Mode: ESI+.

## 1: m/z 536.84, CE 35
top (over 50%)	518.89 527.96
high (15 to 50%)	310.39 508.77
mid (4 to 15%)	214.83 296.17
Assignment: Reads as inorganic or metal-containing ion. (p = 0.65) The spectrum may be mixed. RT 99.6 min.

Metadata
Acquired on: LTQ-FT (Thermo Fisher Scientific)
Sample: blank or medium control
Study: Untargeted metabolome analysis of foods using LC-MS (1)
